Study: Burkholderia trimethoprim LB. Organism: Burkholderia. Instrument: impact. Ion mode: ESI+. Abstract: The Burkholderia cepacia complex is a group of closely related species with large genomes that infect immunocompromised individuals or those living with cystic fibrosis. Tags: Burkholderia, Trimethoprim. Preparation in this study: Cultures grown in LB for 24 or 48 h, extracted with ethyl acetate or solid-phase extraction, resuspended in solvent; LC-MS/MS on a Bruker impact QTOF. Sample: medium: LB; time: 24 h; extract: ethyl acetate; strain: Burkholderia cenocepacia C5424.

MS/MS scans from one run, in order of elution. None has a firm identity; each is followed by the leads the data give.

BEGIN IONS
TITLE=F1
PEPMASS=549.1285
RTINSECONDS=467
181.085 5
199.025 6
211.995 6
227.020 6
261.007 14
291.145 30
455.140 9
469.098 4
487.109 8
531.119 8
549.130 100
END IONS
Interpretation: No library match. Formula candidates: C28H25N2O8S+ (100% of fragment height). Neutral losses: H2O to 531.119.

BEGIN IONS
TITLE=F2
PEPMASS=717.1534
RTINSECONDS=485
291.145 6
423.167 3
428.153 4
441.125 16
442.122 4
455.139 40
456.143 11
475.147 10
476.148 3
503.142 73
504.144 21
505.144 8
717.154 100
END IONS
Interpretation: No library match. Formula candidates: C23H33N4O22+ (100% of fragment height).

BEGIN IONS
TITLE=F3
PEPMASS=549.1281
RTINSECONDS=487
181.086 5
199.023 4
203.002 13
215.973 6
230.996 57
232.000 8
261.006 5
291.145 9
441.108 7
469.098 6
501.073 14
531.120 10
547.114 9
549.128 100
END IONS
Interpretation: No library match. Formula candidates: C24H25N2O13+ (100% of fragment height). Neutral losses: H2O to 531.120.

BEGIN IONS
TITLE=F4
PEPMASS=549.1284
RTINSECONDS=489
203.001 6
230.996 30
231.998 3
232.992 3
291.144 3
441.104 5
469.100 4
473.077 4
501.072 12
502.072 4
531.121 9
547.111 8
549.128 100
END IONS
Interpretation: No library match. Formula candidates: C28H25N2O8S+ (100% of fragment height). Neutral losses: H2O to 531.121.

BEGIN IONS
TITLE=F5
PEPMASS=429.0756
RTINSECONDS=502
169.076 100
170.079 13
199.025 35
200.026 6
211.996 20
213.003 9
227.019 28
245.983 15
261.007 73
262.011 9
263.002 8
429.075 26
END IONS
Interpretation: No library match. Formula candidates: C16H17N2O12+ (100% of fragment height).

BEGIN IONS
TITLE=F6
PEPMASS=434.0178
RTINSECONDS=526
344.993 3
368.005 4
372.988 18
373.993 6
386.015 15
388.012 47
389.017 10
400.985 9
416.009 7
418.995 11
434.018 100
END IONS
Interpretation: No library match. Formula candidates: C20H14Cl2NO6+ (100% of fragment height). Neutral losses: H2O to 416.009, CH2O2 to 388.012, CH4S to 386.015.

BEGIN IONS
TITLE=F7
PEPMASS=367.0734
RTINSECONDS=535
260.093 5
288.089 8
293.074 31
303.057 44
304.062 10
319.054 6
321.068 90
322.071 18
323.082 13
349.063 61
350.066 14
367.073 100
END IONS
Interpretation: Likely formula C19H14N2O4S ([M+H]+, ion C19H15N2O4S+).
Peak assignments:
  367.073 precursor
  349.063 C19H13N2O3S+ (loss of H2O)
  323.082 C18H15N2O2S+ (loss of CO2)
  321.068 C18H13N2O2S+ (loss of CH2O2)
  319.054 C18H11N2O2S+ (loss of CH4O2)
  303.057 C18H11N2OS+ (loss of CH2O2 + H2O)
  293.074 C17H13N2OS+ (loss of C2H2O3)

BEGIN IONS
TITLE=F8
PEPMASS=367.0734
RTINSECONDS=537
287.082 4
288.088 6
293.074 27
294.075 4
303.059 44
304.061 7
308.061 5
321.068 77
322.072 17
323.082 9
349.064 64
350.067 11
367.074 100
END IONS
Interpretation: Likely formula C19H14N2O4S ([M+H]+, ion C19H15N2O4S+).
Peak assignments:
  367.074 precursor
  349.064 C19H13N2O3S+ (loss of H2O)
  323.082 C18H15N2O2S+ (loss of CO2)
  321.068 C18H13N2O2S+ (loss of CH2O2)
  303.059 C18H11N2OS+ (loss of CH2O2 + H2O)
  293.074 C17H13N2OS+ (loss of C2H2O3)

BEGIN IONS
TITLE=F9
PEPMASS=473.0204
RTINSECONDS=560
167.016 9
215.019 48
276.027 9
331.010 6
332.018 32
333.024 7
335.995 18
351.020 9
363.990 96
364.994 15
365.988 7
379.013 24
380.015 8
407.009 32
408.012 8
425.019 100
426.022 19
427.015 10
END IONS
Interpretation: Reads as iron adduct ion (FeC14H20NO12Na+).

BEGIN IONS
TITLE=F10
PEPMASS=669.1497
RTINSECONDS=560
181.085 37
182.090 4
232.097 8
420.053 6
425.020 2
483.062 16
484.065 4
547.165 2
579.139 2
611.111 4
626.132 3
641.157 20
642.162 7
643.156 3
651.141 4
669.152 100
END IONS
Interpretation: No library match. Formula candidates: C31H29N2O15+ (93% of fragment height). Neutral losses: H2O to 651.141, CO to 641.157.

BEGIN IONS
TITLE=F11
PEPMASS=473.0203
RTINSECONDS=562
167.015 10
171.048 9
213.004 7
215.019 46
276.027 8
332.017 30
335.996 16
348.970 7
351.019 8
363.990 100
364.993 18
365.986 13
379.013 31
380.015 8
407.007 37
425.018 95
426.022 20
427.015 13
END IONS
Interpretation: Reads as iron adduct ion (FeC14H20NO12Na+).

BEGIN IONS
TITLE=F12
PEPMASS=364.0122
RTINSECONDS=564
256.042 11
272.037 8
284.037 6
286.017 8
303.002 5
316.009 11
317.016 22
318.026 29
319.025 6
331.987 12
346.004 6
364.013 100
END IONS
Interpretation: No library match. Formula candidates: C12H14NO8S2+ (93% of fragment height); C15H10NO8S+ (86% of fragment height). Neutral losses: CH4O to 331.987, CH4S to 316.009.

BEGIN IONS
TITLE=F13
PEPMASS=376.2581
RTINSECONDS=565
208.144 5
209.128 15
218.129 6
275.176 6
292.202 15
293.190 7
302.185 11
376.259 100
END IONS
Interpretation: Tentatively CC(C)(C)C(=O)Nc1cc(NC(=O)C(C)(C)C)cc(NC(=O)C(C)(C)C)c1 (C21H33N3O3, [M+H]+). Class: Benzene and substituted derivatives.
Structure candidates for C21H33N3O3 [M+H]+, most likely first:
  CC(C)(C)C(=O)Nc1cc(NC(=O)C(C)(C)C)cc(NC(=O)C(C)(C)C)c1, p=0.70
  none of these, p=0.30
Peak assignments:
  376.259 precursor
  302.185 C17H24N3O2+ (loss of C4H10O)
  292.202 C16H26N3O2+ (loss of C5H8O)
  275.176 C16H23N2O2+
  209.128 C11H17N2O2+
  208.144 C11H18N3O+

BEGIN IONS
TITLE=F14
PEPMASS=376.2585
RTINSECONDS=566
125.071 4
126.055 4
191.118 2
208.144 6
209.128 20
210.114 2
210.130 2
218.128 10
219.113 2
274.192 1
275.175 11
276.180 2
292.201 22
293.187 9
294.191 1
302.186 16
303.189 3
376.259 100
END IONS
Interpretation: Likely CC(C)(C)C(=O)Nc1cc(NC(=O)C(C)(C)C)cc(NC(=O)C(C)(C)C)c1 (C21H33N3O3, [M+H]+). Class: Benzene and substituted derivatives.
Structure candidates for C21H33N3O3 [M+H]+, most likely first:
  CC(C)(C)C(=O)Nc1cc(NC(=O)C(C)(C)C)cc(NC(=O)C(C)(C)C)c1, p=0.71
  none of these, p=0.29
Peak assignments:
  376.259 precursor
  302.186 C17H24N3O2+ (loss of C4H10O)
  292.201 C16H26N3O2+ (*Nc1cc(NC(=O)C(C)(C)C)cc(NC(=O)C(C)(C)C)c1)
  275.175 C16H23N2O2+ (*c1cc(NC(=O)C(C)(C)C)cc(NC(=O)C(C)(C)C)c1)
  219.113 C12H15N2O2+
  218.128 C12H16N3O+
  209.128 C11H17N2O2+
  208.144 C11H18N3O+
  191.118 C11H15N2O+
  126.055 C6H8NO2+
  125.071 C6H9N2O+

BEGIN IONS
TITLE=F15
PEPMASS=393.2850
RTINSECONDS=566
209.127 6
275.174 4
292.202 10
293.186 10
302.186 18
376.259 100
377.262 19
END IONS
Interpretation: Tentatively CC(C)(C)C(=O)Nc1cc(NC(=O)C(C)(C)C)cc(NC(=O)C(C)(C)C)c1 (C21H33N3O3, [M+NH4]+). Class: Benzene and substituted derivatives.
Structure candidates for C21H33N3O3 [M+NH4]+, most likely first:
  CC(C)(C)C(=O)Nc1cc(NC(=O)C(C)(C)C)cc(NC(=O)C(C)(C)C)c1, p=0.51
  N-[3,5-bis(2-methylbutanoylamino)phenyl]-2-methylbutanamide, CCC(C)C(=O)Nc1cc(NC(=O)C(C)CC)cc(NC(=O)C(C)CC)c1, p=0.05
  none of these, p=0.44
Peak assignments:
  376.259 C21H34N3O3+ (loss of NH3)
  293.186 C16H25N2O3+
  275.174 C16H23N2O2+
  209.127 C11H17N2O2+

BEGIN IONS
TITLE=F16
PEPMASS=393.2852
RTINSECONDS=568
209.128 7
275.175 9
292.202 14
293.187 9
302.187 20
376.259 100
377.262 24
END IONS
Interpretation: Tentatively CC(C)(C)C(=O)Nc1cc(NC(=O)C(C)(C)C)cc(NC(=O)C(C)(C)C)c1 (C21H33N3O3, [M+NH4]+). Class: Benzene and substituted derivatives.
Structure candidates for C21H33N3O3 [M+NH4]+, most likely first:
  CC(C)(C)C(=O)Nc1cc(NC(=O)C(C)(C)C)cc(NC(=O)C(C)(C)C)c1, p=0.51
  N-[3,5-bis(2-methylbutanoylamino)phenyl]-2-methylbutanamide, CCC(C)C(=O)Nc1cc(NC(=O)C(C)CC)cc(NC(=O)C(C)CC)c1, p=0.05
  none of these, p=0.44
Peak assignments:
  376.259 C21H34N3O3+ (loss of NH3)
  292.202 C16H26N3O2+
  275.175 C16H23N2O2+
  209.128 C11H17N2O2+

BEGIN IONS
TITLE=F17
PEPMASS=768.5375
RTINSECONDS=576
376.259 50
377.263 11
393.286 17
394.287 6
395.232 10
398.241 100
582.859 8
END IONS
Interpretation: Tentatively CC(C)(C)C(=O)Nc1cc(NC(=O)C(C)(C)C)cc(NC(=O)C(C)(C)C)c1 (C21H33N3O3, [2M+NH4]+). Another ion of the same compound would help confirm this.

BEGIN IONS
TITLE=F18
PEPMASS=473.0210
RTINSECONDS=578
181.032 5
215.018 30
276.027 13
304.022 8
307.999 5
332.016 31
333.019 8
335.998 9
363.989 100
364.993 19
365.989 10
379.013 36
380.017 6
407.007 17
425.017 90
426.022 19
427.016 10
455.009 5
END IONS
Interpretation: Reads as iron adduct ion (FeC14H20NO12Na+).

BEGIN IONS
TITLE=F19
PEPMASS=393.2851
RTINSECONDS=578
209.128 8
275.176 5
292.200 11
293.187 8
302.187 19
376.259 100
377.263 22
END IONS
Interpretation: Tentatively CC(C)(C)C(=O)Nc1cc(NC(=O)C(C)(C)C)cc(NC(=O)C(C)(C)C)c1 (C21H33N3O3, [M+NH4]+). Class: Benzene and substituted derivatives.
Structure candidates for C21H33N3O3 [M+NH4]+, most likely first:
  CC(C)(C)C(=O)Nc1cc(NC(=O)C(C)(C)C)cc(NC(=O)C(C)(C)C)c1, p=0.51
  N-[3,5-bis(2-methylbutanoylamino)phenyl]-2-methylbutanamide, CCC(C)C(=O)Nc1cc(NC(=O)C(C)CC)cc(NC(=O)C(C)CC)c1, p=0.05
  none of these, p=0.44
Peak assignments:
  376.259 C21H34N3O3+ (loss of NH3)
  293.187 C16H25N2O3+
  292.200 C16H26N3O2+
  275.176 C16H23N2O2+
  209.128 C11H17N2O2+

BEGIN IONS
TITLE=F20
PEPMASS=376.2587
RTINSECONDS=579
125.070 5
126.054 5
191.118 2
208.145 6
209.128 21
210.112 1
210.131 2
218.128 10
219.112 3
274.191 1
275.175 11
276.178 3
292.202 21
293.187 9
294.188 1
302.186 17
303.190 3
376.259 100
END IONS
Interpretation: Likely CC(C)(C)C(=O)Nc1cc(NC(=O)C(C)(C)C)cc(NC(=O)C(C)(C)C)c1 (C21H33N3O3, [M+H]+). Class: Benzene and substituted derivatives.
Structure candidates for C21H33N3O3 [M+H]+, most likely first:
  CC(C)(C)C(=O)Nc1cc(NC(=O)C(C)(C)C)cc(NC(=O)C(C)(C)C)c1, p=0.71
  none of these, p=0.29
Peak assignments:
  376.259 precursor
  302.186 C17H24N3O2+ (loss of C4H10O)
  292.202 C16H26N3O2+ (*Nc1cc(NC(=O)C(C)(C)C)cc(NC(=O)C(C)(C)C)c1)
  275.175 C16H23N2O2+ (*c1cc(NC(=O)C(C)(C)C)cc(NC(=O)C(C)(C)C)c1)
  274.191 C16H24N3O+
  219.112 C12H15N2O2+
  218.128 C12H16N3O+
  210.112 C11H16NO3+
  209.128 C11H17N2O2+
  191.118 C11H15N2O+
  126.054 C6H8NO2+
  125.070 C6H9N2O+

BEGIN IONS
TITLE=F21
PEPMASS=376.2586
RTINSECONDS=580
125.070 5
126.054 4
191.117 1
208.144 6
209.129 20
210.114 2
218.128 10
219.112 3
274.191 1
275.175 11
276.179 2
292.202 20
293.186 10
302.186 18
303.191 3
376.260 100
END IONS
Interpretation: Likely CC(C)(C)C(=O)Nc1cc(NC(=O)C(C)(C)C)cc(NC(=O)C(C)(C)C)c1 (C21H33N3O3, [M+H]+). Class: Benzene and substituted derivatives.
Structure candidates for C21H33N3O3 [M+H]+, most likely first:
  CC(C)(C)C(=O)Nc1cc(NC(=O)C(C)(C)C)cc(NC(=O)C(C)(C)C)c1, p=0.71
  none of these, p=0.29
Peak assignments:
  376.260 precursor
  302.186 C17H24N3O2+ (loss of C4H10O)
  292.202 C16H26N3O2+ (*Nc1cc(NC(=O)C(C)(C)C)cc(NC(=O)C(C)(C)C)c1)
  275.175 C16H23N2O2+ (*c1cc(NC(=O)C(C)(C)C)cc(NC(=O)C(C)(C)C)c1)
  274.191 C16H24N3O+
  219.112 C12H15N2O2+
  218.128 C12H16N3O+
  209.129 C11H17N2O2+
  208.144 C11H18N3O+
  191.117 C11H15N2O+
  126.054 C6H8NO2+
  125.070 C6H9N2O+

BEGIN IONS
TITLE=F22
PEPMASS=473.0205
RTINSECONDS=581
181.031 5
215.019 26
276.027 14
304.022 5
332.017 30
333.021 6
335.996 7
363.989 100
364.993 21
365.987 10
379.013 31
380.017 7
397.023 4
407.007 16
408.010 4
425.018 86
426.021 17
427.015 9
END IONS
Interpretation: Reads as iron adduct ion (FeC14H20NO12Na+).

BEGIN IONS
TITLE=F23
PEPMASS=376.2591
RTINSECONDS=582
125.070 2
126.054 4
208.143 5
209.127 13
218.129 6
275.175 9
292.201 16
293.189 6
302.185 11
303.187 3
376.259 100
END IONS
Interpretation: Likely CC(C)(C)C(=O)Nc1cc(NC(=O)C(C)(C)C)cc(NC(=O)C(C)(C)C)c1 (C21H33N3O3, [M+H]+). Class: Benzene and substituted derivatives.
Structure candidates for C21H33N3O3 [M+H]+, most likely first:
  CC(C)(C)C(=O)Nc1cc(NC(=O)C(C)(C)C)cc(NC(=O)C(C)(C)C)c1, p=0.71
  none of these, p=0.29
Peak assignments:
  376.259 precursor
  302.185 C17H24N3O2+ (loss of C4H10O)
  292.201 C16H26N3O2+ (*Nc1cc(NC(=O)C(C)(C)C)cc(NC(=O)C(C)(C)C)c1)
  275.175 C16H23N2O2+ (*c1cc(NC(=O)C(C)(C)C)cc(NC(=O)C(C)(C)C)c1)
  218.129 C12H16N3O+
  209.127 C11H17N2O2+
  208.143 C11H18N3O+
  126.054 C6H8NO2+
  125.070 C6H9N2O+

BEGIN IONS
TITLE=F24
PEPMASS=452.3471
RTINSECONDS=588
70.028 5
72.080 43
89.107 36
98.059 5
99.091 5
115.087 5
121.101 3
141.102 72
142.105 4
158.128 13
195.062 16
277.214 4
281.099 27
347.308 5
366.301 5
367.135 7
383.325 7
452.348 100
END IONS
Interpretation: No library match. Formula candidates: C25H46N3O4+ (79% of fragment height). By mass alone: 115.087 C5H11N2O+, 99.091 C5H11N2+, 89.107 C4H13N2+, 72.080 C4H10N+, 70.028 C3H4NO+.

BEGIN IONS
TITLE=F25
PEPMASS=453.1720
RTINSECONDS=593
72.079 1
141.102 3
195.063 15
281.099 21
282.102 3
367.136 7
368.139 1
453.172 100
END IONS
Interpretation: Tentatively CC1CC(=O)OC(C)CC(=O)OC(C)CC(=O)OC(C)CC(=O)OC(C)CC(=O)O1 (C20H30O10, [M+Na]+). Class: Carboxylic acids and derivatives.
Structure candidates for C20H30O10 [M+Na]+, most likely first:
  CC1CC(=O)OC(C)CC(=O)OC(C)CC(=O)OC(C)CC(=O)OC(C)CC(=O)O1, p=0.51
  CCC1OC(=O)C(CC)OC(=O)C(CC)OC(=O)C(CC)OC(=O)C(CC)OC1=O, p=0.04
  none of these, p=0.45
Peak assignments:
  453.172 precursor
  195.063 C8H12NaO4+
